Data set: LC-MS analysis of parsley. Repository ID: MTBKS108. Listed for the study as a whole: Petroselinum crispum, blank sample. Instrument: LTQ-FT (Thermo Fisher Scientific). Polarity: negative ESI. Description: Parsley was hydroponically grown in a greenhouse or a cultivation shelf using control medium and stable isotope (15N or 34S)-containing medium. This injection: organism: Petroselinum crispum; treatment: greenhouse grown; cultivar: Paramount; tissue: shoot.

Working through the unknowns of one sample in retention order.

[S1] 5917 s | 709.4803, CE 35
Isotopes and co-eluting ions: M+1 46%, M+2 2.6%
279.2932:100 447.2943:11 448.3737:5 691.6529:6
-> Ion formula probably C40H70O8P-. A better scan would help confirm this. Some main peaks are unassigned, so the spectrum may be mixed.

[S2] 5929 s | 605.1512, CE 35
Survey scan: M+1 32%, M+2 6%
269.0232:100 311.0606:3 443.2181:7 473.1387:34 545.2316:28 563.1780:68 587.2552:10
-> Ion formula probably C28H29O15-. A better scan would help confirm this. Some main peaks are unassigned, so the spectrum may be mixed.

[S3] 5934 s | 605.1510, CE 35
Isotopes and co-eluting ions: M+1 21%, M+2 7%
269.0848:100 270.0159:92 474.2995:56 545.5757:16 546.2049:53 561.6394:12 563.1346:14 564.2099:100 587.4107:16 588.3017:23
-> Ion formula probably C28H29O15-. A better scan would help confirm this. Some main peaks are unassigned, so the spectrum may be mixed.

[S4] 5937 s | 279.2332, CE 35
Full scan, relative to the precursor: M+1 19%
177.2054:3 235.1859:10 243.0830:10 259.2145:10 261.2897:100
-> Ion formula probably C18H31O2-. A better scan would help confirm this. Some main peaks are unassigned, so the spectrum may be mixed.

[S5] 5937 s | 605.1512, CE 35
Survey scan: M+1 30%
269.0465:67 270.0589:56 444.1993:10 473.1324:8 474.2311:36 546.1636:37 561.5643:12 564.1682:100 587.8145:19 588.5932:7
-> Ion formula probably C28H29O15-. Some main peaks are unassigned, so the spectrum may be mixed.

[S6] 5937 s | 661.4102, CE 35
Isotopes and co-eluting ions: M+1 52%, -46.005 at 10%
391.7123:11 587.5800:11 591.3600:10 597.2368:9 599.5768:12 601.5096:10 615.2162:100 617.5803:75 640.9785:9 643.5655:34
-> Ion formula probably C41H57O7-. A better scan would help confirm this. Some main peaks are unassigned, so the spectrum may be mixed.

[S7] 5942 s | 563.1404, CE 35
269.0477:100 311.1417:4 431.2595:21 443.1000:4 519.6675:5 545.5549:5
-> The ion is C26H27O14-. The spectrum may be mixed.

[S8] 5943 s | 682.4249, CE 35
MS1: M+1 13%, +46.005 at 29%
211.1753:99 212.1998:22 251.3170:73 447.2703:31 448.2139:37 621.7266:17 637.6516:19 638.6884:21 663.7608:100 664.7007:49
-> Ion formula probably C37H61O11-. What was isolated is the M+1 isotope of that ion.

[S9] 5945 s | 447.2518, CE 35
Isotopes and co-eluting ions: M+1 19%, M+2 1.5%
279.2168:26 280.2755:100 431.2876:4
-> The ion is C22H40O7P-. A better scan would help confirm this.

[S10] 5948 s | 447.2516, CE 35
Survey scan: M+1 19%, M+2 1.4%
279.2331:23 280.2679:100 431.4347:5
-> The ion is C22H40O7P-. A better scan would help confirm this. Some main peaks are unassigned, so the spectrum may be mixed.

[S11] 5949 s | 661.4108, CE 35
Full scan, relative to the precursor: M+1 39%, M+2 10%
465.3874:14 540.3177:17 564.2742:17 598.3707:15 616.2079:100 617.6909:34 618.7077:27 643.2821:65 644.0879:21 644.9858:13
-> Ion formula probably C41H57O7-. A better scan would help confirm this. Some main peaks are unassigned, so the spectrum may be mixed.

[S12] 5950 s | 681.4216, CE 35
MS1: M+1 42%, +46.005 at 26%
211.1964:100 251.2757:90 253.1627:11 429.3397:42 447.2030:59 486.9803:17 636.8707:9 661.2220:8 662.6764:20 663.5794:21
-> Ion formula probably C37H61O11-. Some main peaks are unassigned, so the spectrum may be mixed.

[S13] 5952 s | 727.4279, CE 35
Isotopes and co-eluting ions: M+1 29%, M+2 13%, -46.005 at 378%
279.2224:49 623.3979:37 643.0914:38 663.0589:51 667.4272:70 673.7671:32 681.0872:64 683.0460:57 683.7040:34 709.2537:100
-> Ion formula probably C38H63O13-. Another ion of the same compound would help confirm this. Some main peaks are unassigned, so the spectrum may be mixed.

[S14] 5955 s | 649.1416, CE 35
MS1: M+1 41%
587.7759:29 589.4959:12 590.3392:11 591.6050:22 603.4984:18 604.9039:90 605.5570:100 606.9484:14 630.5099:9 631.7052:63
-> Reads as inorganic or metal-containing ion.

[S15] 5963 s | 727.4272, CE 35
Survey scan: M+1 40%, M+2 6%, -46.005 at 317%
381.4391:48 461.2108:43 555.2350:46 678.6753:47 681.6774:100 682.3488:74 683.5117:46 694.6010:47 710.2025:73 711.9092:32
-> Ion formula probably C38H63O13-. Another ion of the same compound would help confirm this. Some main peaks are unassigned, so the spectrum may be mixed.
